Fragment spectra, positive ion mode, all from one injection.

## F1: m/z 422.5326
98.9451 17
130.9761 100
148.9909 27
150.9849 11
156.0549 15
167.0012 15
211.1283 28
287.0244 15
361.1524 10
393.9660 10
Likely inorganic or metal-containing ion. Estimated probability 0.80. Observed at 11 s.

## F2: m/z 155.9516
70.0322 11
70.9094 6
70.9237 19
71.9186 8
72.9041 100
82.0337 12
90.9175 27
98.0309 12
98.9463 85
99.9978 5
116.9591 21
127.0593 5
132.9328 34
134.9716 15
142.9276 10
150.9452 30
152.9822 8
Likely inorganic or metal-containing ion. Estimated probability 0.80. Observed at 12 s.

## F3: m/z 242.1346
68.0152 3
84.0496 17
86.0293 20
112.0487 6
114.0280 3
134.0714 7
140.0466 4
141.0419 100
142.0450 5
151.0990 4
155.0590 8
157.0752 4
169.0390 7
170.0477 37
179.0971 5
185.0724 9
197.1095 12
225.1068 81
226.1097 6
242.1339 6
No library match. No confident formula. Losses from the precursor: NH3 to 225.1068. Observed at 16 s.

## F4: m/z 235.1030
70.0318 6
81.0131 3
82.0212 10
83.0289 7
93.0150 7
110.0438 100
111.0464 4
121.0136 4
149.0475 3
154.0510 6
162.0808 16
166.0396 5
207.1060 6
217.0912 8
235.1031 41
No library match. Candidate ion formulas, none certain: C7H15N4O5+, score 0.11. Observed at 19 s.

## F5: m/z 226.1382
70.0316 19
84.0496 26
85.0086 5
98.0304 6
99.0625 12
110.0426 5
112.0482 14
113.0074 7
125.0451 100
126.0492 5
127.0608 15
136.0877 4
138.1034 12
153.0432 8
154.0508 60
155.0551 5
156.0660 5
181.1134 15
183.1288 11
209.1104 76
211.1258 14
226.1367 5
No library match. No confident formula. Losses from the precursor: NH3 to 209.1104. Observed at 23 s.

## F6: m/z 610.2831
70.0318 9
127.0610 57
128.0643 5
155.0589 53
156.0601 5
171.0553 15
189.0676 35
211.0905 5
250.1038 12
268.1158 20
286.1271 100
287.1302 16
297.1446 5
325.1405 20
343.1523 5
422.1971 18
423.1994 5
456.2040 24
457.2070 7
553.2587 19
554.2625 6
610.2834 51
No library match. No confident formula. Observed at 24 s.

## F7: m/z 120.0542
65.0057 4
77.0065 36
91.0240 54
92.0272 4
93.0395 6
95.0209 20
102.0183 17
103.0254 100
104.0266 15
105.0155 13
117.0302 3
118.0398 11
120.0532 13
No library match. No confident formula. Small ions: 118.0398 C6H4N3+. Observed at 29 s.

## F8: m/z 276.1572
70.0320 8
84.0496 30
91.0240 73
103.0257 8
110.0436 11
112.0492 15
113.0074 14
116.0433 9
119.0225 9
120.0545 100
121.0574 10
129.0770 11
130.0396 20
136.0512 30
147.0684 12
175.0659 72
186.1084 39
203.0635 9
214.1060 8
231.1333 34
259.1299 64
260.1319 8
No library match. No confident formula. Losses from the precursor: NH3 to 259.1299. Observed at 38 s.

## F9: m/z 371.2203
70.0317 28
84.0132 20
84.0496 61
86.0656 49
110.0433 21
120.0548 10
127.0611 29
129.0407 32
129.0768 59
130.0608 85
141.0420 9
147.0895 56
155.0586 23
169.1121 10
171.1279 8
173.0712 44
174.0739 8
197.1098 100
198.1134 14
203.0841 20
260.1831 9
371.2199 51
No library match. No confident formula. Observed at 39 s.

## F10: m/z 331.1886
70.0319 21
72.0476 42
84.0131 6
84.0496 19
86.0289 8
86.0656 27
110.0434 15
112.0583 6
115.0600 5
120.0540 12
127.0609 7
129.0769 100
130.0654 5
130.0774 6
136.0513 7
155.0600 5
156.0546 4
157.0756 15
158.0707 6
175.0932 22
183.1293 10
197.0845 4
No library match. No confident formula. Small ions: 158.0707 C9H8N3+, 157.0756 C10H9N2+. Observed at 39 s.

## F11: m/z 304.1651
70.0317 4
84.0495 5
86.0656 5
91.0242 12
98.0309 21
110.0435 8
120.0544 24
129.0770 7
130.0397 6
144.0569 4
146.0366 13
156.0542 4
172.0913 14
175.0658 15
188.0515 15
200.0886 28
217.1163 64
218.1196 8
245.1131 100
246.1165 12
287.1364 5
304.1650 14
Likely magnesium adduct ion: MgC14H29O3Cl+. Estimated probability 0.91. Observed at 47 s.

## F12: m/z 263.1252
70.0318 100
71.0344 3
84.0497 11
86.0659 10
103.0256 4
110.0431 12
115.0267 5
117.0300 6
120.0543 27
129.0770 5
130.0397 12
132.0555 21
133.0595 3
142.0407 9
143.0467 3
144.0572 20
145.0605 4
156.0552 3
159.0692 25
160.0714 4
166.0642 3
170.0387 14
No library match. No confident formula. Small ions: 132.0555 C7H6N3+, 130.0397 C7H4N3+. Observed at 57 s.

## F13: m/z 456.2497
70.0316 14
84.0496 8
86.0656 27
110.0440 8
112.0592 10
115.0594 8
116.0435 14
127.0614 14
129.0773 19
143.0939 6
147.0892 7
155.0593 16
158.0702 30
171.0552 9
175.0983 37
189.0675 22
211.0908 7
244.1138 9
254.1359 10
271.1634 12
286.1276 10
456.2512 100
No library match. No confident formula. Observed at 59 s.

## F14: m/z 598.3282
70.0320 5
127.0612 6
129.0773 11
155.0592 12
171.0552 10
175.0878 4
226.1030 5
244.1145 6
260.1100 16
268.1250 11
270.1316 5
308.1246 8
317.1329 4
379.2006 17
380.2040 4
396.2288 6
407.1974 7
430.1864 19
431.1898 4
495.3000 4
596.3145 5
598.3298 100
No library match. No confident formula. Observed at 107 s.

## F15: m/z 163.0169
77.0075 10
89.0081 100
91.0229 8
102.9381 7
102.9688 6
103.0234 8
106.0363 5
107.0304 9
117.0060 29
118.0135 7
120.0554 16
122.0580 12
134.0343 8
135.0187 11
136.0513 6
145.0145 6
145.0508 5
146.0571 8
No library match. No confident formula. Observed at 111 s.

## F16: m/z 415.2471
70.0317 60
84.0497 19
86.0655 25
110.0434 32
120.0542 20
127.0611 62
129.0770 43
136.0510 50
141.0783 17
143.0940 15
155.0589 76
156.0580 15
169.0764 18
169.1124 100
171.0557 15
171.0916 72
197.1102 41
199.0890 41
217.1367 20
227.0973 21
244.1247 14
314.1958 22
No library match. No confident formula. Small ions: 171.0916 C11H11N2+. Observed at 138 s.

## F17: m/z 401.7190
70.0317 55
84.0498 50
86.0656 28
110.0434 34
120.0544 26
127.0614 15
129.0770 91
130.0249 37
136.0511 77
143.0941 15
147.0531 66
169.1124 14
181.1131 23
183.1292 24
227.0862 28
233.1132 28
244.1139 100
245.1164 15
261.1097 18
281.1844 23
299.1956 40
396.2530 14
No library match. No confident formula. Observed at 141 s.

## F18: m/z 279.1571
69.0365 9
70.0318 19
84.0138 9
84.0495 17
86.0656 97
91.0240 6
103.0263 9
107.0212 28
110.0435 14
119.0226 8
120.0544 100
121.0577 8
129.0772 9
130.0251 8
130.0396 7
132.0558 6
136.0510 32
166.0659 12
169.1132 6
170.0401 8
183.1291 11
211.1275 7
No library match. No confident formula. Small ions: 130.0396 C7H4N3+. Observed at 154 s.

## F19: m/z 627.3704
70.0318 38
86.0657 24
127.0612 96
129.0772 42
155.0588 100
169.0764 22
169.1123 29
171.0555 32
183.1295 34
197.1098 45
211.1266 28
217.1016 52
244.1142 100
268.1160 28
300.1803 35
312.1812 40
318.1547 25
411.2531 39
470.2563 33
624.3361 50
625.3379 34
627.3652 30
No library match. No confident formula. Observed at 154 s.

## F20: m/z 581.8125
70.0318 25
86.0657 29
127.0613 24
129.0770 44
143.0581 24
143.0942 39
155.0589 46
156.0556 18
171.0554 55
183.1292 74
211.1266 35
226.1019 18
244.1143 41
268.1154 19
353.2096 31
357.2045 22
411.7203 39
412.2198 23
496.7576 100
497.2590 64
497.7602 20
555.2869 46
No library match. No confident formula. Small ions: 156.0556 C9H6N3+. Observed at 156 s.

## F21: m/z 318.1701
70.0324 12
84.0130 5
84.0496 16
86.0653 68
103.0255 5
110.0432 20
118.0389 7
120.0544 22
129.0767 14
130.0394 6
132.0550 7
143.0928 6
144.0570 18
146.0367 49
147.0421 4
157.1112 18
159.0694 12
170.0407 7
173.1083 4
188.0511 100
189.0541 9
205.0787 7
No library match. No confident formula. Small ions: 143.0928 C5H11N4O+, 132.0550 C7H6N3+, 130.0394 C7H4N3+. Observed at 160 s.

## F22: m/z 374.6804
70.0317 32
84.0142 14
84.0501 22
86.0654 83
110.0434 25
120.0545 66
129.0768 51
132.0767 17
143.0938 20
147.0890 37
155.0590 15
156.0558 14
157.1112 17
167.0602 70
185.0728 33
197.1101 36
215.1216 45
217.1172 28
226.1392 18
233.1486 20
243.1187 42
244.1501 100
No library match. No confident formula. Observed at 165 s.

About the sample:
Organism or sample type: Paenibacillus
Acquired on: impact HD
Medium: Nutrient Broth
Time: 48 h
Material: bacterial culture extract
Treatment: coffee extract
Data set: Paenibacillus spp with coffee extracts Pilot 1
Keywords: Paenibacillus, Coffee
Repository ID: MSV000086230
